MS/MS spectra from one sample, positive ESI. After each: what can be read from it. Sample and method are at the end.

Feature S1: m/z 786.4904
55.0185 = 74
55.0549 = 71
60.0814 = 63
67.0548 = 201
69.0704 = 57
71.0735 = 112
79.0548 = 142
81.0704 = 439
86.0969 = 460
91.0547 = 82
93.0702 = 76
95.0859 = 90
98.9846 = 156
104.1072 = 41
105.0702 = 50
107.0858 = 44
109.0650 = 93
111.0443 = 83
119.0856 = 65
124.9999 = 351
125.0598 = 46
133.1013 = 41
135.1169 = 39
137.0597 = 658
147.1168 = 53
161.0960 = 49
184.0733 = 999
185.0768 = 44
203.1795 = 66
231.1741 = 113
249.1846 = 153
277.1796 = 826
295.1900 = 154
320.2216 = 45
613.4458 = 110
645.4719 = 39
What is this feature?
Low-mass fragments fit 147.1168 C11H15+, 119.0856 C9H11+, 111.0443 C6H7O2+, 109.0650 C7H9O+, 95.0859 C7H11+, 93.0702 C7H9+, 91.0547 C7H7+, 86.0969 C5H12N+, 81.0704 C6H9+, 79.0548 C6H7+, 69.0704 C5H9+, 67.0548 C5H7+, 60.0814 C3H10N+, 55.0549 C4H7+, 55.0185 C3H3O+. No confident formula. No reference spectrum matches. RT 14.2 min.

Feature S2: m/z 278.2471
55.0549 = 165 C4H7+
55.9350 = 62
56.9655 = 95
67.0548 = 999 C5H7+
69.0705 = 148 C5H9+
79.0548 = 355 C6H7+
81.0704 = 957 C6H9+
83.0860 = 70 C6H11+
86.0969 = 147 C5H12N+
91.0547 = 208 C7H7+
93.0702 = 363 C7H9+
95.0859 = 642 C7H11+
105.0703 = 152 C8H9+
107.0859 = 172 C8H11+
109.1014 = 202 C8H13+
119.0857 = 117 C9H11+
121.1013 = 248 C9H13+
123.1170 = 98 C9H15+
124.9999 = 138
131.0856 = 138 C10H11+
135.1169 = 107 C10H15+
137.0597 = 70
147.1167 = 79 C11H15+
149.1326 = 94 C11H17+
154.9415 = 63
159.1167 = 100
163.1482 = 107 C12H19+
172.9521 = 72
173.1328 = 60
184.0733 = 61
198.9680 = 74
213.9227 = 105
240.0990 = 82
243.2107 = 136 C18H27+ (H2O + NH3 lost)
261.2211 = 205 C18H29O+ (NH3 lost)
278.2486 = 90 C18H32NO+ (precursor)
Which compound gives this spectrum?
Tentatively the lipid FA 18:3 amide (C18H31NO, [M+H]+). RT 14.4 min.

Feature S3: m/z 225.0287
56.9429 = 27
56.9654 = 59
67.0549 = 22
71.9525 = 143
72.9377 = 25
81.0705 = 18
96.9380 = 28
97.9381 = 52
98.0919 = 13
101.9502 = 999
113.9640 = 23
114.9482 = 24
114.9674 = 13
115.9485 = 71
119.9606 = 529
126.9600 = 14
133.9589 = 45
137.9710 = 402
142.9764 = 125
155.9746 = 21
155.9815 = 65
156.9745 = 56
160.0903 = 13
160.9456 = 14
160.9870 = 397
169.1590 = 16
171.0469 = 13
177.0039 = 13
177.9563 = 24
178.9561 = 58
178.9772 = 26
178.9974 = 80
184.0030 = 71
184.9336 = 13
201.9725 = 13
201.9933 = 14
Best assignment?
Reads as inorganic or metal-containing ion. RT 13.2 min.

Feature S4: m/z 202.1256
55.0549 = 106 C4H7+
55.9351 = 93
56.0502 = 39 C3H6N+
56.9654 = 36
57.9354 = 54
65.0062 = 162 CH5OS+
67.0549 = 110 C5H7+
69.0704 = 113 C5H9+
70.0657 = 31 C4H8N+
72.0815 = 39 C4H10N+
72.9377 = 115
73.9303 = 31
79.0547 = 207 C6H7+
81.0705 = 120 C6H9+
82.0657 = 193 C5H8N+
84.9602 = 109
91.0548 = 78 C7H7+
93.0703 = 375 C7H9+
95.0496 = 55 C6H7O+
95.0860 = 87 C7H11+
96.0813 = 168 C6H10N+
96.9421 = 29
101.9502 = 39
114.9565 = 90
119.9606 = 38
121.1013 = 59 C9H13+ (CH7NOS lost)
128.9510 = 156
131.9743 = 33
132.9670 = 45
133.9698 = 49
137.9982 = 45
138.1277 = 339 C9H16N+ (CH4OS lost)
146.9615 = 83
151.0977 = 30
178.9597 = 44
202.1259 = 999 C10H20NOS+ (precursor)
What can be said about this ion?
Tentatively 9-methanesulfinylnonanenitrile, C[S+]([O-])CCCCCCCCC#N (C10H19NOS, [M+H]+). Class: Sulfoxides. RT 13.3 min.
Structure candidates for C10H19NOS [M+H]+, most likely first: 9-methanesulfinylnonanenitrile, C[S+]([O-])CCCCCCCCC#N (0.65) | not listed (0.35)

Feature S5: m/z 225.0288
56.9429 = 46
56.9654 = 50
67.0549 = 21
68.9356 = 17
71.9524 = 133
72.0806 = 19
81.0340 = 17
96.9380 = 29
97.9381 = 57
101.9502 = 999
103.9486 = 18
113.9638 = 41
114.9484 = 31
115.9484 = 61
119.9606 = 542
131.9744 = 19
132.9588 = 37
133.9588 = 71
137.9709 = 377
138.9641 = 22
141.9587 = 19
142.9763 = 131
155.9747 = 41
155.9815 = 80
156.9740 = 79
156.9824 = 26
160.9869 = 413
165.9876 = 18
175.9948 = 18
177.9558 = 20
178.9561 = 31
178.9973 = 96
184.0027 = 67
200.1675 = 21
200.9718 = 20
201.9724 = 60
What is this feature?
Reads as inorganic or metal-containing ion. RT 13.8 min.

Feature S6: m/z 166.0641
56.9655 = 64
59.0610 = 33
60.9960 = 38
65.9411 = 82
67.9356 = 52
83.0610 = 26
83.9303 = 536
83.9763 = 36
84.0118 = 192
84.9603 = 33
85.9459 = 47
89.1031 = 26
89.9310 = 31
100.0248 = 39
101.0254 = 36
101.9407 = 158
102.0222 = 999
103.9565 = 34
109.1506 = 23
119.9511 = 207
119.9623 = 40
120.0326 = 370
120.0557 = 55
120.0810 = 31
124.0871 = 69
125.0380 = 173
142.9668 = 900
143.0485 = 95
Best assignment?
No confident formula. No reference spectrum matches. RT 13.3 min.

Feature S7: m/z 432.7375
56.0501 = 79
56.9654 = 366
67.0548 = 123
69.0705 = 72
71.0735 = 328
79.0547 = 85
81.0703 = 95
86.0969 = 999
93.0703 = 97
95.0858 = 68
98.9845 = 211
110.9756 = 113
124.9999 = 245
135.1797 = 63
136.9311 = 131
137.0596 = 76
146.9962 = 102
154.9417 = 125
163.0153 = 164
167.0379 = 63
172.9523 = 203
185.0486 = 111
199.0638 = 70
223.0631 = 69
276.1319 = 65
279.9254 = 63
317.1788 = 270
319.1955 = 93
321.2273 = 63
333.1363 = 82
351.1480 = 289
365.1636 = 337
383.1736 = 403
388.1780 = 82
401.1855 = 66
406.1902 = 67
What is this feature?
Low-mass fragments fit 95.0858 C7H11+, 93.0703 C7H9+, 86.0969 C5H12N+, 81.0703 C6H9+, 79.0547 C6H7+, 69.0705 C5H9+, 67.0548 C5H7+, 56.0501 C3H6N+. No confident formula. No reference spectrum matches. RT 13.3 min.

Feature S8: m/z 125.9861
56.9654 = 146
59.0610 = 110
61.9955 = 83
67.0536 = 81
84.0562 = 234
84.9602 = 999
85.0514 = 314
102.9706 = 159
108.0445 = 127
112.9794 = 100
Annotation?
No confident formula. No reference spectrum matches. RT 12.8 min.

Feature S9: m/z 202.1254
55.0549 = 153 C4H7+
55.9351 = 72
56.0501 = 29 C3H6N+
57.9354 = 26
58.0658 = 38 C3H8N+
65.0062 = 145 CH5OS+
67.0549 = 151 C5H7+
69.0705 = 131 C5H9+
72.0814 = 28 C4H10N+
72.9377 = 71
73.9303 = 39
78.9311 = 33
79.0547 = 174 C6H7+
81.0579 = 33
81.0705 = 125 C6H9+
82.0656 = 252 C5H8N+
83.0735 = 25
84.9603 = 58
87.8655 = 24
91.0548 = 53 C7H7+
93.0703 = 403 C7H9+
95.0497 = 50 C6H7O+
95.0859 = 126 C7H11+
96.0812 = 240 C6H10N+
105.0453 = 25
105.0701 = 31 C8H9+ (C2H11NOS lost)
114.9565 = 31
119.9572 = 40
121.1015 = 86 C9H13+ (CH7NOS lost)
128.9510 = 73
138.1277 = 533 C9H16N+ (CH4OS lost)
146.9612 = 50
148.8595 = 27
166.9321 = 28
168.1522 = 27
202.1260 = 999 C10H20NOS+ (precursor)
What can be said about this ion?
Tentatively 9-methanesulfinylnonanenitrile, C[S+]([O-])CCCCCCCCC#N (C10H19NOS, [M+H]+). Class: Sulfoxides. RT 14.3 min.
Structure candidates for C10H19NOS [M+H]+, most likely first: 9-methanesulfinylnonanenitrile, C[S+]([O-])CCCCCCCCC#N (0.65) | not listed (0.35)

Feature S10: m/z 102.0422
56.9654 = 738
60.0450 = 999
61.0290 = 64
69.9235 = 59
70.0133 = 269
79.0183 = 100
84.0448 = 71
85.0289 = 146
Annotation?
Low-mass fragments fit 61.0290 C2H5O2+, 60.0450 C2H6NO+. No confident formula. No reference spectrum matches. RT 14.0 min.

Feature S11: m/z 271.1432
79.0548 = 58 C6H7+
84.9601 = 76
108.0810 = 198 C7H10N+
144.0807 = 62 C10H10N+
154.0652 = 61 C11H8N+
168.0807 = 245 C12H10N+
169.0884 = 128 C12H11N+•
171.0915 = 62 C11H11N2+
182.0965 = 124 C13H12N+ (C3H7NO2 lost)
183.1042 = 194 C13H13N+•
184.0993 = 68
185.1073 = 93 C12H13N2+ (C4H6O2 lost)
186.1152 = 64
196.0757 = 191 C13H10NO+ (C3H9NO lost)
197.0835 = 127 C13H11NO+•
198.0787 = 96 C12H10N2O+•
198.1277 = 150 C14H16N+ (C2H3NO2 lost)
199.0865 = 237 C12H11N2O+ (C4H8O lost)
199.1227 = 98 C13H15N2+ (C3H4O2 lost)
210.0912 = 89 C14H12NO+ (C2H7NO lost)
211.0863 = 65 C13H11N2O+ (C3H8O lost)
211.0990 = 306 C14H13NO+•
212.0943 = 235 C13H12N2O+•
213.1021 = 395 C13H13N2O+ (C3H6O lost)
214.1097 = 104
215.1543 = 109 C14H19N2+ (C2O2 lost)
216.8451 = 69
226.1225 = 720 C15H16NO+ (CH3NO lost)
227.1176 = 612 C14H15N2O+ (C2H4O lost)
228.1255 = 469 C14H16N2O+•
243.1490 = 499 C15H19N2O+ (CO lost)
253.1336 = 75 C16H17N2O+ (H2O lost)
254.1172 = 75
255.1125 = 498 C15H15N2O2+ (CH4 lost)
256.1202 = 558
271.1438 = 999 C16H19N2O2+ (precursor)
Best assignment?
C16H19N2O2+; most likely C16H18N2O2 as [M+H]+. No structure assigned. RT 13.4 min.

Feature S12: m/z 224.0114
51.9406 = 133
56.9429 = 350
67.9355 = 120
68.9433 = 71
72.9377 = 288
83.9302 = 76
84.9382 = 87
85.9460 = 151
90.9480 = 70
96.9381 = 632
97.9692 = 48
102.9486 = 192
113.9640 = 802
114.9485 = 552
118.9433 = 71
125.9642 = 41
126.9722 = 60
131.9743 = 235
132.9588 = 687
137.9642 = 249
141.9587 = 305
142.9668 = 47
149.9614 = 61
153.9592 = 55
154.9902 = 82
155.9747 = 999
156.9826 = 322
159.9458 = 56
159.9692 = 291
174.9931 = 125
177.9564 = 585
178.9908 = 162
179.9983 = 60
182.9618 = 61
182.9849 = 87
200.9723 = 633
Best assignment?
Reads as inorganic or metal-containing ion. RT 14.2 min.

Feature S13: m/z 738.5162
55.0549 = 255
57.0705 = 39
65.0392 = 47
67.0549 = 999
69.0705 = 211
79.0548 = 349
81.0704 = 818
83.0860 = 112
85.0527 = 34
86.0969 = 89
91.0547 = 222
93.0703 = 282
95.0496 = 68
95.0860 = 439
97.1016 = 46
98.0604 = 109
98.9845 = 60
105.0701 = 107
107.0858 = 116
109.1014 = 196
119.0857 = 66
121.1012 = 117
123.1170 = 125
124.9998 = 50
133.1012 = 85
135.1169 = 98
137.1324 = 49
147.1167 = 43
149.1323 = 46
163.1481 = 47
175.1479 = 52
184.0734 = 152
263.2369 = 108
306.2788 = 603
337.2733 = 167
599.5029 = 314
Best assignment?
Low-mass fragments fit 135.1169 C10H15+, 133.1012 C10H13+, 123.1170 C9H15+, 121.1012 C9H13+, 119.0857 C9H11+, 109.1014 C8H13+, 107.0858 C8H11+, 105.0701 C8H9+, 98.0604 C5H8NO+, 95.0860 C7H11+, 95.0496 C6H7O+, 93.0703 C7H9+, 91.0547 C7H7+, 86.0969 C5H12N+, 83.0860 C6H11+, 81.0704 C6H9+, 79.0548 C6H7+, 69.0705 C5H9+, 67.0549 C5H7+, 55.0549 C4H7+. Ranked ion formulas (unconfirmed): C41H72NO10+ 0.21. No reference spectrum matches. RT 14.1 min.

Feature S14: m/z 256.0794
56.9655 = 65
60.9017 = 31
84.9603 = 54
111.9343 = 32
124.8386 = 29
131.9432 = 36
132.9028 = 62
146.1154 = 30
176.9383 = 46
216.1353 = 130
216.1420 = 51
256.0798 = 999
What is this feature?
The ion is C10H19NNaOS2+. Another ion of the same compound would help confirm this. RT 12.5 min.

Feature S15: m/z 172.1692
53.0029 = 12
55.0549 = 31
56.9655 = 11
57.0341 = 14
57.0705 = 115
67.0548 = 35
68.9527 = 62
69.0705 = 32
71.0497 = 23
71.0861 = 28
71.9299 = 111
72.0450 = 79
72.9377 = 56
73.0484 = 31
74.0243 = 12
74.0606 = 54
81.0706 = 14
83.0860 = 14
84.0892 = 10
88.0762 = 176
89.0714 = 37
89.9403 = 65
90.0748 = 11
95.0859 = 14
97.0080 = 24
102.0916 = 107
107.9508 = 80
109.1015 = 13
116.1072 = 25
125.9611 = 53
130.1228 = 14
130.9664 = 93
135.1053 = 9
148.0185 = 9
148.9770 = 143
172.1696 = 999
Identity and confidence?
C10H22NO+; most likely C10H21NO as [M+H]+. No structure assigned. RT 13.4 min.

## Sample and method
Species: Arabidopsis thaliana
Acquired on: Q Exactive
Extract: methanol-water (1:1)
Treatment: wounding
Time: 1 h after wounding
Method: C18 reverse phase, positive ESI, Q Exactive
Genotype: sulfotransferase 2a mutant
Material: leaves
Setting: ambient light
Title: Athaliana WT mutant 0-6h positive mode
